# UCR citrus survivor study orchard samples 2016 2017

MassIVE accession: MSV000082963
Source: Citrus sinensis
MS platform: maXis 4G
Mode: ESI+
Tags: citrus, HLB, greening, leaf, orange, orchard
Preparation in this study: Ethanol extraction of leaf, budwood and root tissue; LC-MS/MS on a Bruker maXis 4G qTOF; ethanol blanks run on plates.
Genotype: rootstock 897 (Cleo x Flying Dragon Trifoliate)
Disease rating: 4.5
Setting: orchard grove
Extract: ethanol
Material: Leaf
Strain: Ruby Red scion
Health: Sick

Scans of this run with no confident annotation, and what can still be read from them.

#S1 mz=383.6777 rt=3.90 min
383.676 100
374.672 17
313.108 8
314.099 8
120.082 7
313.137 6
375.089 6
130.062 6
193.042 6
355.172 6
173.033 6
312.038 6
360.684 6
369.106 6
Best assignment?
By mass alone: 120.082 C8H10N+. Possible markers: 120.082 (phenylalanine immonium).

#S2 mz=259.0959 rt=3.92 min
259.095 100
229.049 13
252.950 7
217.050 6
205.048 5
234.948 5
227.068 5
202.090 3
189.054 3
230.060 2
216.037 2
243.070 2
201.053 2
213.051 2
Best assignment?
C15H15O4+; most likely C15H14O4 as [M+H]+. No structure assigned.

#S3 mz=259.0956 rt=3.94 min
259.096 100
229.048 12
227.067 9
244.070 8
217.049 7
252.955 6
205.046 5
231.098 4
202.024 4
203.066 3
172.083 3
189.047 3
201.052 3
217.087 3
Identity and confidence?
Composition C15H15O4+; not identified further.

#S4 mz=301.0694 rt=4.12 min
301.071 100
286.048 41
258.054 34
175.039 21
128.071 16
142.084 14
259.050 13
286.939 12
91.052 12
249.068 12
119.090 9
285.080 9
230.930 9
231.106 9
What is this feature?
Tentative composition C16H13O6+.

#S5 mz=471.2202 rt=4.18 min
471.220 100 precursor
227.089 13 C9H16NaO5+
267.120 6
245.138 5 C12H21O5+
129.057 2
112.049 1
269.129 1
104.995 1 C4H2NaO2+
373.088 1
197.082 1 C10H13O4+
355.288 1
270.056 1
355.760 1
418.063 1
Identity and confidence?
C21H36NaO10+; most likely C21H36O10 as [M+Na]+. No structure assigned. This scan alone may not settle the call.

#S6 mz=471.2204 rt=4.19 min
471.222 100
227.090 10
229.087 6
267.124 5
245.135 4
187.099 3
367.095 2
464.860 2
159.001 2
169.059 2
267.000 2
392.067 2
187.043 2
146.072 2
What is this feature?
Composition C21H36NaO10+; not identified further. This scan alone may not settle the call.

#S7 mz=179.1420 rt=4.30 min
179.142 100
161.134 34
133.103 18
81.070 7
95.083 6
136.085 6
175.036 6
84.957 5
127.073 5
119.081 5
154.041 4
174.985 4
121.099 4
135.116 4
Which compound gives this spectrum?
C12H19O+; most likely C12H18O as [M+H]+. No structure assigned.

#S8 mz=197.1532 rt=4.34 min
179.142 100 C12H19O+ loss of H2O
197.154 94 precursor
174.971 52
161.131 42 C12H17+ loss of 2 H2O
95.084 37 C7H11+ loss of C5H10O2
83.085 27 C6H11+ loss of C6H10O2
133.101 20 C10H13+ loss of C2H8O2
192.983 19
173.044 17
81.069 16 C6H9+ loss of C6H12O2
175.027 15
170.044 14
119.086 11 C9H11+ loss of C3H10O2
111.080 11 C7H11O+ loss of C5H10O
What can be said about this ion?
C12H21O2+; most likely C12H20O2 as [M+H]+. No structure assigned.
Structure candidates for C12H20O2 [M+H]+, most likely first: 6-Dodecen-4-olide, CCCCCC=CCC1CCC(=O)O1 (0.24) | S-Cucujolide II, CC1CCCCCCC=CCC(=O)O1 (0.05) | 4-(5,5-dimethylcyclohexen-1-yl)butanoic acid, CC1(C)CCC=C(CCCC(=O)O)C1 (0.03) | something else (0.68)
